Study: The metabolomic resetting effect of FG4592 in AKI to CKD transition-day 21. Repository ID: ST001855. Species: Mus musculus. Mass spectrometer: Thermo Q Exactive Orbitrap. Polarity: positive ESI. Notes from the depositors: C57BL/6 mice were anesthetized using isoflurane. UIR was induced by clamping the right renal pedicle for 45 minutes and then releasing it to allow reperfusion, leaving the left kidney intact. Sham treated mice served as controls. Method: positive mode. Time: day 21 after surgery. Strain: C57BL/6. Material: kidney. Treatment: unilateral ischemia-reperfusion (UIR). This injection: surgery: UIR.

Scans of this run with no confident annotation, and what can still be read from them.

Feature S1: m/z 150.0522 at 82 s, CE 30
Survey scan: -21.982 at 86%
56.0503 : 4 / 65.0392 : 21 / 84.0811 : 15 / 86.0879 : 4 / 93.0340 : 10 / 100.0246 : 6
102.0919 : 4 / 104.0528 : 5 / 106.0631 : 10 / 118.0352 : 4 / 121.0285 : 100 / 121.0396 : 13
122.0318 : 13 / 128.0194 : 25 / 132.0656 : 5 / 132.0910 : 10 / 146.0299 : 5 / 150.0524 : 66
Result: Best ion formula, uncertain: C6H9NNaO2+. Another ion of the same compound would help confirm this.

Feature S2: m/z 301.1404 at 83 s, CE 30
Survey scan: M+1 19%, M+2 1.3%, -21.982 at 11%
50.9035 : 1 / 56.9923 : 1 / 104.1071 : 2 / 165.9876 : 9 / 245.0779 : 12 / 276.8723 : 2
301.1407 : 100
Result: Best ion formula, uncertain: C16H22NaO4+.

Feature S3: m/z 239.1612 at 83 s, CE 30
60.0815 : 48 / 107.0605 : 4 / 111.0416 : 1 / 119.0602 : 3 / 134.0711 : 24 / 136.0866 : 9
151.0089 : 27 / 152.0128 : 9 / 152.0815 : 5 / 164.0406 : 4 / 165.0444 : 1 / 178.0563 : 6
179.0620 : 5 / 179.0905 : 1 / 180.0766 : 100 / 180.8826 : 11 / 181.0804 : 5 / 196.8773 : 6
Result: Small ions: 136.0866 C7H10N3+, 134.0711 C7H8N3+, 60.0815 C3H10N+. No confident formula. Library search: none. The spectrum may be mixed.

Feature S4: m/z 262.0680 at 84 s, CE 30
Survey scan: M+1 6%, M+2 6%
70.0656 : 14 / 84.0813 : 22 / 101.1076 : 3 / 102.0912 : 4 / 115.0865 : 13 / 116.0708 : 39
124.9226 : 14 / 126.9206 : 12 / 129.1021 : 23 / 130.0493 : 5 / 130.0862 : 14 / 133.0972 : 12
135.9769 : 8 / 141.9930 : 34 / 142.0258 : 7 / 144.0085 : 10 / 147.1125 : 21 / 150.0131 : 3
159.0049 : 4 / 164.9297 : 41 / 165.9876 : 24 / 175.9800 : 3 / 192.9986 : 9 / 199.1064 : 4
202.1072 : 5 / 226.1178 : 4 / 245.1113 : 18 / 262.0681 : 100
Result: Composition C8H17KNO6+; not identified further. Another ion of the same compound would help confirm this.

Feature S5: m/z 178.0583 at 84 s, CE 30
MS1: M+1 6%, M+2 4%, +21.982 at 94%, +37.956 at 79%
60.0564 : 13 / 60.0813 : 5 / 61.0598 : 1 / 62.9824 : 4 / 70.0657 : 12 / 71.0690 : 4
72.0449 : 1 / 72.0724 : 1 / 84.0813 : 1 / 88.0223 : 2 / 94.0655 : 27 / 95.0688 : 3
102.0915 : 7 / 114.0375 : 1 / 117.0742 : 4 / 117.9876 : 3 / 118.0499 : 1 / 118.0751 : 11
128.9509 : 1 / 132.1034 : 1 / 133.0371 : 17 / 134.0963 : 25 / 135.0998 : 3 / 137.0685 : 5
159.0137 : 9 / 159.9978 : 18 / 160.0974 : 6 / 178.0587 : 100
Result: Composition C6H9N3NaO2+; not identified further. This scan alone may not settle the call.

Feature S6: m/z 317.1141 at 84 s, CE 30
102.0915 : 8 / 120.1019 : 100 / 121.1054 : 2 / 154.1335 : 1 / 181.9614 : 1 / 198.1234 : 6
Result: Best ion formula, uncertain: C16H22KO4+. Another ion of the same compound would help confirm this. Some main peaks are unassigned, so the spectrum may be mixed. The spectrum may be mixed.

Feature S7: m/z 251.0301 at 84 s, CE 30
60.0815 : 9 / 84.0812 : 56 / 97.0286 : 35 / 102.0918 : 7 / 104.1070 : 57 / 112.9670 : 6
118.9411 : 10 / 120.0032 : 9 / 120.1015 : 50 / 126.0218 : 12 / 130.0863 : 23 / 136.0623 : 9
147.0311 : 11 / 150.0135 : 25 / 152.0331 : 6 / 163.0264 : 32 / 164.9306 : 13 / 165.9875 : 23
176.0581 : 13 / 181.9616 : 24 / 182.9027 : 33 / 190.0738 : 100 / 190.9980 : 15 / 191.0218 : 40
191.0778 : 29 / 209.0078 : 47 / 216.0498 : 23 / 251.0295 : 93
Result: Small ions: 97.0286 C5H5O2+. No confident formula. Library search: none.

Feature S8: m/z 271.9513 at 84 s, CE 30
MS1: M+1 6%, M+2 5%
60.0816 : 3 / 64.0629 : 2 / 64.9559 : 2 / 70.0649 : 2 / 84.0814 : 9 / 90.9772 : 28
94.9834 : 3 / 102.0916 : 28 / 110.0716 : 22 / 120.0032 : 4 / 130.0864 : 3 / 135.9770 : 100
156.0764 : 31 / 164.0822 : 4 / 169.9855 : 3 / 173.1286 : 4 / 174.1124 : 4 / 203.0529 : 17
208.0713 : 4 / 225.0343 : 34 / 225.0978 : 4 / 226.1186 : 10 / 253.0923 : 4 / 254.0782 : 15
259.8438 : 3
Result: No confident formula. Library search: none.
